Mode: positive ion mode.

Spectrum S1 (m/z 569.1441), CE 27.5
strong (>30%): 135.044 [C8H7O2+] 153.018 [C7H5O4+] 417.133 [C25H21O6+] 569.144 [C32H25O10+ precursor]
medium (5-30%): 67.019 [C4H3O+] 68.998 [C3HO2+] 171.029 [C7H7O5+] 173.060 [C11H9O2+] 314.195 385.107 [C24H17O5+] 443.111 509.262
weak (<5%): 97.029 129.018 133.065 143.019 184.046 201.055 273.171 285.076 291.181 309.190
Assignment: [M+H]+ of C32H24O10, probably 2,3-Dihydroisoginkgetin, COc1ccc(-c2cc(=O)c3c(O)cc(O)c(-c4cc(C5CC(=O)c6c(O)cc(O)cc6O5)ccc4OC)c3o2)cc1. Class: Flavonoids.
Ranked candidates for C32H24O10 [M+H]+: 2,3-Dihydroisoginkgetin, COc1ccc(-c2cc(=O)c3c(O)cc(O)c(-c4cc(C5CC(=O)c6c(O)cc(O)cc6O5)ccc4OC)c3o2)cc1, p=71% | COc1ccc(-c2cc(=O)c3c(O)cc(OC)c(-c4cc(C5CC(=O)c6c(O)cc(O)cc6O5)ccc4O)c3o2)cc1, p=10% | not listed, p=19%

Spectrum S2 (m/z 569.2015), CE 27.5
strong (>30%): 137.060 [C8H9O2+] 153.055 [C8H9O3+] 175.075 [C11H11O2+] 187.075 [C12H11O2+]
medium (5-30%): 91.055 [C7H7+] 146.036 [C9H6O2+•] 147.043 151.039 [C8H7O3+] 160.052 [C10H8O2+•] 173.060 [C11H9O2+] 177.054 [C10H9O3+] 178.063 [C10H10O3+•] 179.070 [C10H11O3+] 239.070 [C15H11O3+] 265.086 [C17H13O3+] 277.085 285.076 [C16H13O5+] 293.082 [C18H13O4+] 309.112 [C19H17O4+] 325.108 [C19H17O5+] 355.118 [C20H19O6+] 397.126
Assignment: Best ion formula, uncertain: C30H33O11+.

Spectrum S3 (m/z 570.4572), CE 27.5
strong (>30%): 57.071 [C4H9+] 71.086 [C5H11+] 85.102 [C6H13+] 89.060 [C4H9O2+] 133.086 [C6H13O3+]
medium (5-30%): 69.071 [C5H9+] 83.086 [C6H11+] 117.092 [C6H13O2+] 130.086 177.112 [C8H17O4+] 446.162 553.430 [C29H61O9+ loss of NH3]
weak (<5%): 52.987 54.016 99.117 [C7H15+] 429.074 538.847
Assignment: Tentatively CCCCCCCCCCCCCOCCOCCOCCOCCOCCOCCOCCOCCO or a related isomer (C29H60O9, [M+NH4]+). Class: Organooxygen compounds.
Ranked candidates for C29H60O9 [M+NH4]+: CCCCCCCCCCCCCOCCOCCOCCOCCOCCOCCOCCOCCO, p=41% | CC(C)CCCCCCCCCCOCCOCCOCCOCCOCCOCCOCCOCCO, p=10% | not listed, p=49%

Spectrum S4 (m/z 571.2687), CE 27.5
strong (>30%): 105.070 [C8H9+] 133.065 [C9H9O+] 161.060 [C10H9O2+] 187.075 [C12H11O2+] 205.086 [C12H13O3+]
medium (5-30%): 79.055 [C6H7+] 83.050 [C5H7O+] 91.054 [C7H7+] 103.055 [C8H7+] 115.055 [C9H7+] 137.060 [C8H9O2+] 143.061 144.057 [C10H8O+•] 145.065 [C10H9O+] 146.073 [C10H10O+•] 147.044 [C9H7O2+] 151.075 [C9H11O2+] 159.080 [C11H11O+] 243.139 [C16H19O2+] 367.194 379.189 571.265 [C35H39O7+ precursor]
Assignment: Best ion formula, uncertain: C35H39O7+.

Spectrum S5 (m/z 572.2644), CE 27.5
strong (>30%): 76.022 [C2H6NS+] 162.022 [C5H8NO3S+] 179.049
medium (5-30%): 58.996 [C2H3S+] 69.071 [C5H9+] 79.055 [C6H7+] 81.071 [C6H9+] 84.045 [C4H6NO+] 91.055 [C7H7+] 93.070 [C7H9+] 95.086 [C7H11+] 107.086 [C8H11+] 116.017 [C4H6NOS+] 130.050 [C5H8NO3+] 131.086 [C10H11+] 144.012 [C5H6NO2S+] 145.102 [C11H13+] 233.060 265.179 [C16H25O3+] 308.092 315.134 [C17H19N2O4+] 340.195 [C18H30NO3S+]
Assignment: C26H42N3O9S+; most likely C26H41N3O9S as [M+H]+. No structure assigned. Class: Carboxylic acids and derivatives.

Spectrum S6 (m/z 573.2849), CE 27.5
strong (>30%): 57.071 [C4H9+] 137.060 [C8H9O2+] 381.206 [C24H29O4+]
medium (5-30%): 81.071 [C6H9+] 83.050 [C5H7O+] 85.065 [C5H9O+] 91.055 [C7H7+] 103.054 [C8H7+] 105.070 [C8H9+] 109.065 [C7H9O+] 119.050 [C8H7O+] 122.036 131.049 [C9H7O+] 131.086 [C10H11+] 133.065 [C9H9O+] 135.044 [C8H7O2+] 151.075 [C9H11O2+] 161.060 [C10H9O2+] 163.075 [C10H11O2+] 189.091 [C12H13O2+] 229.086 [C14H13O3+] 297.148
Assignment: Best ion formula, uncertain: C35H41O7+.

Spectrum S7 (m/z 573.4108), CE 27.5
strong (>30%): 96.045 [C5H6NO+] 126.055 [C6H8NO2+] 144.065 [C6H10NO3+] 166.086 [C9H12NO2+] 214.107 [C10H16NO4+] 232.117 [C10H18NO5+]
medium (5-30%): 69.034 [C4H5O+] 71.050 [C4H7O+] 72.081 [C4H10N+] 81.034 [C5H5O+] 84.045 [C4H6NO+] 98.061 [C5H8NO+] 109.029 [C6H5O2+] 118.086 [C5H12NO2+] 196.096 [C10H14NO3+]
weak (<5%): 88.076 [C4H10NO+] 97.028 [C5H5O2+] 114.055 249.831 261.210 356.810 442.673
Assignment: Tentatively CCCCCCCCCCCCCCC(=O)NC(C(=O)OC1OC(CO)C(O)C(O)C1NC(=O)CCC)C(C)C or a related isomer (C30H56N2O8, [M+H]+). Class: Organooxygen compounds.
Ranked candidates for C30H56N2O8 [M+H]+: CCCCCCCCCCCCCCC(=O)NC(C(=O)OC1OC(CO)C(O)C(O)C1NC(=O)CCC)C(C)C, p=62% | not listed, p=38%

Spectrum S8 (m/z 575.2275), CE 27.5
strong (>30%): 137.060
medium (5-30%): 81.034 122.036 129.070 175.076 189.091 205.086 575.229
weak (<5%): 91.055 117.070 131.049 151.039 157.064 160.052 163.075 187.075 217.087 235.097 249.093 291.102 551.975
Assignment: Fragments with one fitting formula: 129.070 C10H9+, 81.034 C5H5O+. No formula scored well. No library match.

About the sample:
Source given for the study: Ginkgo biloba
Acquired on: Q Exactive
Study: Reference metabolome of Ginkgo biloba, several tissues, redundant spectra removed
